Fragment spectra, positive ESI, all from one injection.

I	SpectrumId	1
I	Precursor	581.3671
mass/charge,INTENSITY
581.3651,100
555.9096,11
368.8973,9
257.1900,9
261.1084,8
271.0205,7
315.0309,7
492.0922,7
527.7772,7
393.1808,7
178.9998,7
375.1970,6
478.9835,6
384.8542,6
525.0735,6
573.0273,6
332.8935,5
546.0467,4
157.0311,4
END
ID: Best ion formula, uncertain: C30H54NaO9+. This ion alone may not settle the call. Elutes at 454 s.

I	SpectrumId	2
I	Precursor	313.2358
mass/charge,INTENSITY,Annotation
153.0898,100,C9H13O2+
313.2341,37,C18H33O4+ precursor
155.0025,13,
153.0665,12,
186.9555,11,
301.0118,11,
183.1357,10,
184.1427,10,
217.0783,10,
81.0316,9,
170.9659,9,
248.9652,9,
308.8800,9,
225.9638,9,
259.0502,9,
159.0828,8,
232.9272,8,
211.1298,7,
287.0660,7,
301.1497,7,
239.1774,7,
255.2012,7,
150.0600,6,
254.8917,6,
245.0197,6,
177.0398,4,
END
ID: Best ion formula, uncertain: C18H33O4+. A better scan would help confirm this. Elutes at 471 s.

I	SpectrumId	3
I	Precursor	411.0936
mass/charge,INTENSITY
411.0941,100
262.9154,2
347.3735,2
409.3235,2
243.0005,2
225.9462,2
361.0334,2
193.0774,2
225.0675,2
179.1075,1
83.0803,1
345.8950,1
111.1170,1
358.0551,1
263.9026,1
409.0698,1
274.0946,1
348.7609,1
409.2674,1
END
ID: Best ion formula, uncertain: C22H16N2NaO5+. A better scan would help confirm this. Elutes at 478 s.

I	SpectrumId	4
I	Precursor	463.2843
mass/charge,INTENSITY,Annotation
337.2750,100,C21H37O3+
95.0848,24,C7H11+
445.0754,12,
183.0464,10,
133.0999,9,C10H13+
121.0992,9,
207.1761,8,
195.0370,8,
113.0949,8,C7H13O+
452.0653,7,
123.1194,7,
263.2750,7,
339.2884,7,C21H39O3+
83.0854,7,C6H11+
81.0686,6,C6H9+
263.2288,6,
358.9917,6,
427.0687,6,
446.0711,6,
141.1239,6,
159.0012,5,
393.9690,5,
98.9843,4,H4O4P+
196.9342,4,
366.8719,4,
374.0719,4,
293.9035,4,
338.2668,4,
END
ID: [M+H]+ of C23H43O7P; probably CCCCCC=CCC=CCCCCCCCC(=O)OCC(O)COP(=O)(O)OCC or a near isomer. Elutes at 479 s.
Candidates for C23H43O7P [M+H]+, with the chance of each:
- CCCCCC=CCC=CCCCCCCCC(=O)OCC(O)COP(=O)(O)OCC 0.70
- other 0.30

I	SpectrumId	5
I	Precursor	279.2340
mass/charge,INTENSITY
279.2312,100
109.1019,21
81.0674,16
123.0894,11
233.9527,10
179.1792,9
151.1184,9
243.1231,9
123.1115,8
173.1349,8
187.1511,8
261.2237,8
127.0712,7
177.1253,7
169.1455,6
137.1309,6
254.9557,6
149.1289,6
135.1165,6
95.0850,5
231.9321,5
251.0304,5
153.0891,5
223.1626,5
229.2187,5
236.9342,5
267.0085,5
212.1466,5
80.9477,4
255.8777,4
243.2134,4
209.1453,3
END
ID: Best ion formula, uncertain: C18H31O2+. Elutes at 541 s.

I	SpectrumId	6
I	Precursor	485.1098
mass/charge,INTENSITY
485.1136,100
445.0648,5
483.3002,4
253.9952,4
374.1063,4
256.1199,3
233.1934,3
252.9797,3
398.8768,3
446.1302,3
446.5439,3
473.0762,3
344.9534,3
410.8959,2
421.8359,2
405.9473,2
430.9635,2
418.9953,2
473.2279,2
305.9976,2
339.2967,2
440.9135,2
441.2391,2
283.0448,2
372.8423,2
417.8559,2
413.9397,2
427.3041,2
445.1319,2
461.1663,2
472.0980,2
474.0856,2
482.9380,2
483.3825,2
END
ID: Ion formula C23H21F3N2NaO3S+; adduct and structure open. This ion alone may not settle the call. Elutes at 551 s.

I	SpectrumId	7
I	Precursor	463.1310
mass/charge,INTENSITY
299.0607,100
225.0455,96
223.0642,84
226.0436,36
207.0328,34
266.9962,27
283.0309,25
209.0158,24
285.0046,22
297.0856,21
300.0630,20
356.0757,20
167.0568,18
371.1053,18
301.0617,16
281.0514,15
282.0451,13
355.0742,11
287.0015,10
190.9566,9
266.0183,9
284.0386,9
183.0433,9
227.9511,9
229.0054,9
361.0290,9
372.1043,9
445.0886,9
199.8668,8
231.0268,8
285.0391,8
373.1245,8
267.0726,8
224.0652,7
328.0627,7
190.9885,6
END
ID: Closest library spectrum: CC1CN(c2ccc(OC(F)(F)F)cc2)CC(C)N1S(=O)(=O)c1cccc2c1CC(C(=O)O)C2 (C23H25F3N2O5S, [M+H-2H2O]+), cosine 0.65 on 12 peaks; too weak to name it. Elutes at 553 s.

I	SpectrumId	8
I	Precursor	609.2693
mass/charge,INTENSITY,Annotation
609.2707,100,C35H37N4O6+ precursor
591.2642,12,
477.2268,5,C30H29N4O2+
559.2336,5,C34H31N4O4+ loss of CH6O2
550.2629,4,
515.2419,4,
531.2462,4,C31H35N2O6+ loss of C4H2N2
532.2480,3,
461.2050,3,C27H29N2O5+
592.2677,3,
475.2148,3,C30H27N4O2+
421.2414,3,
560.2404,3,
489.2242,3,
433.1991,2,
476.2217,2,C32H30NO3+
490.2302,2,C28H32N3O5+
407.2195,2,
488.2209,2,C33H30NO3+
513.2246,2,
536.2400,2,C34H34NO5+ loss of CH3N3O
365.1495,2,
505.2090,1,
462.2365,1,C27H32N3O4+
495.2880,1,
509.2980,1,
521.2259,1,
507.2363,1,C31H31N4O3+
551.2615,1,C33H35N4O4+ loss of C2H2O2
607.2532,1,
486.2026,1,
479.2297,1,
607.5992,1,
355.2249,1,C23H31O3+
427.1916,1,
445.2052,1,C22H29N4O6+
END
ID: Best ion formula, uncertain: C35H37N4O6+. Class: Tetrapyrroles and derivatives. Elutes at 581 s.

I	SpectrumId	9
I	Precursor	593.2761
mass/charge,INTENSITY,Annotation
593.2769,100,C35H37N4O5+ precursor
533.2523,4,C33H33N4O3+ loss of C2H4O2
505.2267,4,
461.2302,3,
445.2038,3,C29H25N4O+
534.2717,2,C34H36N3O3+ loss of CHNO2
460.2300,2,
446.1924,2,
447.2173,2,C29H27N4O+
431.1920,1,C26H27N2O4+
459.2367,1,C27H31N4O3+
433.2394,1,
519.2376,1,C32H31N4O3+ loss of C3H6O2
448.2442,1,
591.2627,1,
432.1479,1,
432.2346,1,
407.0284,1,
520.3481,1,
419.2254,1,
462.2288,1,
445.4322,1,
399.2734,1,
376.1941,1,
460.1726,1,
269.1149,1,
301.1524,1,C17H21N2O3+
417.1741,1,
449.2261,1,
474.2477,1,
259.1081,1,C14H15N2O3+
298.1470,1,
420.1612,1,C28H22NO3+
432.1897,1,C25H26N3O4+
338.1627,1,C23H20N3+
506.0901,1,
END
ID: Best ion formula, uncertain: C35H37N4O5+. Elutes at 599 s.

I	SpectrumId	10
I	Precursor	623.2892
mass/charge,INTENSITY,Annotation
623.2859,100,C36H39N4O6+ precursor
605.2760,15,C36H37N4O5+ loss of H2O
461.1934,14,
531.2426,12,
551.2726,8,
462.2075,8,
606.2763,8,
550.2622,6,
420.2294,6,
478.2383,6,C32H32NO3+
407.2206,6,
532.2460,5,
560.2373,5,
559.2472,5,
515.2261,5,C29H31N4O5+
477.2290,5,C30H29N4O2+
476.2192,5,
504.2443,5,C29H34N3O5+
372.1625,4,
415.1945,4,C21H27N4O5+
445.2204,4,C26H29N4O3+
485.2236,4,C33H29N2O2+
421.2459,4,
433.2079,4,
404.1796,4,C20H26N3O6+
447.1812,4,
433.2359,4,
490.2311,4,C28H32N3O5+
354.1332,4,C20H20NO5+
329.9892,4,
434.1963,4,C26H28NO5+
449.2203,4,
463.2089,4,
460.2232,4,
479.2425,4,
393.2112,4,C19H29N4O5+
END
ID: Best ion formula, uncertain: C36H39N4O6+. A better scan would help confirm this. Elutes at 602 s.
Candidates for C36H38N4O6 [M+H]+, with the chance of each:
- COC(=O)CCC1=C(C)c2cc3[nH]c(cc4[nH]c(cc5nc(cc1n2)C(CCC(=O)OC)=C5C)c(C1CO1)c4C)c(C1CO1)c3C 0.09
- COC(=O)CCc1c(C)c2cc3nc(cc4nc(cc5[nH]c(cc1[nH]2)c(CCC(=O)OC)c5C)C(CC=O)=C4C)C(CC=O)=C3C 0.08
- other 0.83

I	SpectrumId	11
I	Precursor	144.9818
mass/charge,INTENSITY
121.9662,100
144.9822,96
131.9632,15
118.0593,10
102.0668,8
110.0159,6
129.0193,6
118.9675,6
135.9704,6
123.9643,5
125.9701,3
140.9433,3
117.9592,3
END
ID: Best ion formula, uncertain: C5H2N2NaS+. A better scan would help confirm this. Much of the strong signal is not assigned to this ion. Elutes at 643 s.

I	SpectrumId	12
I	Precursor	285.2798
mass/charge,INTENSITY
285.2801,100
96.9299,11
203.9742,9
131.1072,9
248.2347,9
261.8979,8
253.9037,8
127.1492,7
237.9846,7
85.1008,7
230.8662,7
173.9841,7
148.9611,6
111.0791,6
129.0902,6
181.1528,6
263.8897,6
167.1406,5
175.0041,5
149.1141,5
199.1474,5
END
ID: Ion formula C18H37O2+; adduct and structure open. A better scan would help confirm this. Elutes at 666 s.

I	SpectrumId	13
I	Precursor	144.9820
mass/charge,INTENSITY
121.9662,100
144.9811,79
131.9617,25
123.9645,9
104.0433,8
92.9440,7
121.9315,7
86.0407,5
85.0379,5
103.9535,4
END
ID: Reads as inorganic or metal-containing ion. Elutes at 669 s.

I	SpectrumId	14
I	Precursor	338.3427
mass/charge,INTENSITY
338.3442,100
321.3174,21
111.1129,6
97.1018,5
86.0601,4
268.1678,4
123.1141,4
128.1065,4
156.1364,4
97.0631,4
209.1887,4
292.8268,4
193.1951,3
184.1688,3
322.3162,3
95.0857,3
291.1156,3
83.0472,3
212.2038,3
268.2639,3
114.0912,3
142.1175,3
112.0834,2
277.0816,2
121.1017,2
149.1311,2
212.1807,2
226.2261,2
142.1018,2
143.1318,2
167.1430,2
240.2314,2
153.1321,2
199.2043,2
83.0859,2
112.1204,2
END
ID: Not annotated. Elutes at 683 s.

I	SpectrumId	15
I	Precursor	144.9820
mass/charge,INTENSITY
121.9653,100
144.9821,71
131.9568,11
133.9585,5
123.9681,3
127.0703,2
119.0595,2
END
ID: Reads as inorganic or metal-containing ion. Elutes at 708 s.

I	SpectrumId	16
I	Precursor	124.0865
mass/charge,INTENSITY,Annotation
124.0857,100,C6H10N3+ precursor
107.0595,3,C6H7N2+ loss of NH3
115.9649,3,
END
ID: C6H10N3+; most likely C6H9N3 as [M+H]+. No structure assigned. Elutes at 724 s.
Candidates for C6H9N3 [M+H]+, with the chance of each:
- 2-amino-4,6-dimethylpyrimidine, Cc1cc(C)nc(N)n1 0.13
- benzene-1,3,5-triamine, Nc1cc(N)cc(N)c1 0.04
- 2,5-dimethylpyrimidin-4-amine, Cc1ncc(C)c(N)n1 0.04
- other 0.79

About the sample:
Source: Citrus medica
Mass spectrometer: maXis 4G
Study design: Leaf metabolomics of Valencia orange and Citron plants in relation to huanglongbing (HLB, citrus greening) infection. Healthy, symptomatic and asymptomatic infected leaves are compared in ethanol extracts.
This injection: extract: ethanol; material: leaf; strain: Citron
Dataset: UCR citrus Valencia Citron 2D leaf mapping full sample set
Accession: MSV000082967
